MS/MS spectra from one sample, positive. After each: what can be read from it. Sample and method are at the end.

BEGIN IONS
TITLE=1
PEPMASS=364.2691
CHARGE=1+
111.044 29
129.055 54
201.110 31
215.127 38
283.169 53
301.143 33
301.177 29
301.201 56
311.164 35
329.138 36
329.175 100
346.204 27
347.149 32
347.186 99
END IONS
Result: Likely formula C18H34O6 ([M+NH4]+, ion C18H38NO6+). This scan alone may not settle the call. Eluted at 446 s.
Peak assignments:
111.044: C6H7O2+
129.055: C6H9O3+
301.201: C16H29O5+ loss of C2H9NO

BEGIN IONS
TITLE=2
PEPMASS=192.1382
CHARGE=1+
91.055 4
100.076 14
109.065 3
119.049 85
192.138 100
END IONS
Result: [M+H]+ of C12H17NO, probably DEET, CCN(CC)C(=O)c1cccc(C)c1. Likely class: Benzene and substituted derivatives. Eluted at 446 s.
Peak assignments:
91.055: C7H7+ loss of C5H11NO
100.076: C5H10NO+ loss of C7H8
119.049: C8H7O+ loss of C4H11N
192.138: C12H18NO+ (precursor)
Chance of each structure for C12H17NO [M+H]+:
0.73 DEET, CCN(CC)C(=O)c1cccc(C)c1
0.27 something else

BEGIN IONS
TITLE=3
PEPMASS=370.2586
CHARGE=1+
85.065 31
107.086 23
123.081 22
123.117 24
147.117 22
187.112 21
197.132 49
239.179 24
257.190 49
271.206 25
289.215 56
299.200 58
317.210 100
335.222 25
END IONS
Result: Likely formula C20H32O5 ([M+NH4]+, ion C20H36NO5+). Eluted at 448 s.
Peak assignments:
85.065: C5H9O+
107.086: C8H11+
123.081: C8H11O+
123.117: C9H15+
147.117: C11H15+
187.112: C13H15O+ loss of C7H21NO4
197.132: C15H17+ loss of C5H19NO5
239.179: C18H23+ loss of C2H13NO5
257.190: C18H25O+ loss of C2H11NO4
271.206: C19H27O+ loss of CH9NO4
335.222: C20H31O4+ loss of H2O + NH3

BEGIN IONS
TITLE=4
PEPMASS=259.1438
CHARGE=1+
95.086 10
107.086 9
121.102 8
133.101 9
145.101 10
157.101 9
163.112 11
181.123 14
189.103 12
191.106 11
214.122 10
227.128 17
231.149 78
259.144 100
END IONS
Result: Likely formula C15H18N2O2 ([M+H]+, ion C15H19N2O2+). This scan alone may not settle the call. Eluted at 448 s.
Peak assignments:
95.086: C7H11+ loss of C8H8N2O2
107.086: C8H11+ loss of C7H8N2O2
121.102: C9H13+ loss of C6H6N2O2
133.101: C10H13+ loss of C5H6N2O2
145.101: C11H13+ loss of C4H6N2O2
157.101: C12H13+ loss of C3H6N2O2
163.112: C11H15O+ loss of C4H4N2O
181.123: C11H17O2+ loss of C4H2N2
189.103: C11H13N2O+ loss of C4H6O
191.106: C12H15O2+ loss of C3H4N2
214.122: C14H16NO+ loss of CH3NO
231.149: C14H19N2O+ loss of CO
259.144: C15H19N2O2+ (precursor)

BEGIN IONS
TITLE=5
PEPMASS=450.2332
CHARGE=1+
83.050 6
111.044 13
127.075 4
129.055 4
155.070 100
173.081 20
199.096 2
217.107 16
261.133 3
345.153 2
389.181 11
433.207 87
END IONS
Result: [M+NH4]+ of C20H32O10, probably 1,4,7,14,17,20-hexaoxacyclohexacosane-8,13,21,26-tetrone, O=C1CCCCC(=O)OCCOCCOC(=O)CCCCC(=O)OCCOCCO1. Likely class: Carboxylic acids and derivatives. Eluted at 451 s.
Peak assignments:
83.050: C5H7O+
111.044: C6H7O2+
127.075: C7H11O2+
155.070: C8H11O3+
173.081: C8H13O4+
217.107: C10H17O5+
389.181: C18H29O9+ loss of C2H7NO
433.207: C20H33O10+ loss of NH3
Chance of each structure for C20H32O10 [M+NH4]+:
0.73 1,4,7,14,17,20-hexaoxacyclohexacosane-8,13,21,26-tetrone, O=C1CCCCC(=O)OCCOCCOC(=O)CCCCC(=O)OCCOCCO1
0.27 something else

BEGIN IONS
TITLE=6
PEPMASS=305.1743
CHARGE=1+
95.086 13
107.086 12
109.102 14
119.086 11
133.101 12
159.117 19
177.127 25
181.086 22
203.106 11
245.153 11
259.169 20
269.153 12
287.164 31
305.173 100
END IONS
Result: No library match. No confident formula. Neutral losses: H2O to 287.164, 2 H2O to 269.153, CH2O2 to 259.169, C6H10O4 to 159.117. Low-mass fragments fit 159.117 C12H15+, 133.101 C10H13+, 119.086 C9H11+, 109.102 C8H13+, 107.086 C8H11+, 95.086 C7H11+. Eluted at 454 s.

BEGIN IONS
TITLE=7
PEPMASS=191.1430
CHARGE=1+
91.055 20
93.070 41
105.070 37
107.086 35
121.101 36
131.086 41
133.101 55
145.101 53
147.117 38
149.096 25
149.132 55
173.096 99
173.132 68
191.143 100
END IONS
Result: Ion formula C13H19O+; adduct and structure open. Eluted at 454 s.
Peak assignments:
91.055: C7H7+ loss of C6H12O
93.070: C7H9+ loss of C6H10O
105.070: C8H9+ loss of C5H10O
107.086: C8H11+ loss of C5H8O
121.101: C9H13+ loss of C4H6O
131.086: C10H11+ loss of C3H8O
133.101: C10H13+ loss of C3H6O
145.101: C11H13+ loss of C2H6O
147.117: C11H15+ loss of C2H4O
149.096: C10H13O+ loss of C3H6
149.132: C11H17+ loss of C2H2O
173.132: C13H17+ loss of H2O
191.143: C13H19O+ (precursor)

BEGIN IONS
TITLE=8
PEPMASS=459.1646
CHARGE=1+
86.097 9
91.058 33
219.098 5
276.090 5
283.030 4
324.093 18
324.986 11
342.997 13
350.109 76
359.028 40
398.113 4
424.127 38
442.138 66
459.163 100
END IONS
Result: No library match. No confident formula. Neutral losses: NH3 to 442.138, H2O + NH3 to 424.127. Low-mass fragments fit 86.097 C5H12N+. Eluted at 455 s.

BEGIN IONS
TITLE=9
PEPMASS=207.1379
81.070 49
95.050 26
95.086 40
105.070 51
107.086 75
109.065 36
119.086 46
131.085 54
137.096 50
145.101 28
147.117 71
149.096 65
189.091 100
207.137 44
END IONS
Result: Ion formula C13H19O2+; adduct and structure open. Eluted at 455 s.
Peak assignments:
81.070: C6H9+ loss of C7H10O2
95.050: C6H7O+ loss of C7H12O
95.086: C7H11+ loss of C6H8O2
105.070: C8H9+ loss of C5H10O2
107.086: C8H11+ loss of C5H8O2
109.065: C7H9O+ loss of C6H10O
119.086: C9H11+ loss of C4H8O2
131.085: C10H11+ loss of C3H8O2
137.096: C9H13O+ loss of C4H6O
145.101: C11H13+ loss of C2H6O2
147.117: C11H15+ loss of C2H4O2
149.096: C10H13O+ loss of C3H6O
207.137: C13H19O2+ (precursor)

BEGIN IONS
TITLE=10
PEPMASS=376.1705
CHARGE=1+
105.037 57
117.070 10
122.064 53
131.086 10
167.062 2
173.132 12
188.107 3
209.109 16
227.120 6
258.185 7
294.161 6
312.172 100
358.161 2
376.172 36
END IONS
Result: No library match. Tentative formulas, best first: C17H31NO4PS+ (score 0.31, explains 97%). Low-mass fragments fit 173.132 C13H17+, 131.086 C10H11+, 117.070 C9H9+. Eluted at 456 s.

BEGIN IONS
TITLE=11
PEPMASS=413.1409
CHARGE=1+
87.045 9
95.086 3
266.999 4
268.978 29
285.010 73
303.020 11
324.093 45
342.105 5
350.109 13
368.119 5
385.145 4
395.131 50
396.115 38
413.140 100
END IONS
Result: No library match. Tentative formulas, best first: C18H26ClN4O3S+ (score 0.09, explains 92%). Neutral losses: NH3 to 396.115, H2O to 395.131. Low-mass fragments fit 87.045 C4H7O2+. Eluted at 460 s.

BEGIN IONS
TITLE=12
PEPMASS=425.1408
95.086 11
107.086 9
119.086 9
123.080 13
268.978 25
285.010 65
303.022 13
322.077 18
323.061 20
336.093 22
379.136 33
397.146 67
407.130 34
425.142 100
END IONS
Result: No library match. Tentative formulas, best first: C15H25N2O12+ (score 0.67, explains 96%). If right, neutral C15H24N2O12, [M+H]+. If C15H25N2O12+: main product ions: 407.130 C15H23N2O11+, 397.146 C14H25N2O11+, 379.136 C14H23N2O10+, 336.093 C12H18NO10+, 323.061 C11H15O11+, 322.077 C11H16NO10+, 285.010 C7H9O12+, 268.978 C6H5O12+, 123.080 C8H11O+, 119.086 C9H11+, 107.086 C8H11+, 95.086 C7H11+. Neutral losses: H2O to 407.130, CO to 397.146, CH2O2 to 379.136. Eluted at 461 s.

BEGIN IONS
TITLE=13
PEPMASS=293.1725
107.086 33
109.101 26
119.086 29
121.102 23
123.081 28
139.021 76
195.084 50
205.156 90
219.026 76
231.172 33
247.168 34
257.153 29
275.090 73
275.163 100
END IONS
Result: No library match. No confident formula. Neutral losses: H2O to 275.163, CH2O2 to 247.168. Low-mass fragments fit 123.081 C8H11O+, 121.102 C9H13+, 109.101 C8H13+, 107.086 C8H11+. Eluted at 461 s.

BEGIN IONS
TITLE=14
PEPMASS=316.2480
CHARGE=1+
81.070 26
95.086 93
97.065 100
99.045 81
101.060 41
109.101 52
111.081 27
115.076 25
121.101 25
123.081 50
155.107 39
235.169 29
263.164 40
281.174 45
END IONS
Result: Likely formula C17H30O4 ([M+NH4]+, ion C17H34NO4+). Eluted at 462 s.
Peak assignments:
81.070: C6H9+
95.086: C7H11+
97.065: C6H9O+
99.045: C5H7O2+
101.060: C5H9O2+
109.101: C8H13+
111.081: C7H11O+
115.076: C6H11O2+
121.101: C9H13+ loss of C8H21NO4
123.081: C8H11O+ loss of C9H23NO3
155.107: C9H15O2+ loss of C8H19NO2
235.169: C15H23O2+ loss of C2H11NO2

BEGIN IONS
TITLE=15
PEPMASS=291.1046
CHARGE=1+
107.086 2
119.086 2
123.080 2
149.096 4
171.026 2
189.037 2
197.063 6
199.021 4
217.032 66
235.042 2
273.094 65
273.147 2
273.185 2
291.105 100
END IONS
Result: Tentative composition C16H19O3S+. Eluted at 463 s.
Peak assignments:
149.096: C10H13O+ loss of C6H6O2S
197.063: C10H13O2S+ loss of C6H6O
217.032: C12H9O2S+ loss of C4H10O
273.094: C16H17O2S+ loss of H2O
291.105: C16H19O3S+ (precursor)

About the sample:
Source given for the study: environmental samples
Mass spectrometer: Q Exactive
Sample: setting: nearshore; extract: solid phase extraction (PPL), methanol elution; material: seawater dissolved organic matter; depth (m): 12.1; method: C18 reverse phase, Q Exactive
Project: DOM samples from Aruba 2019
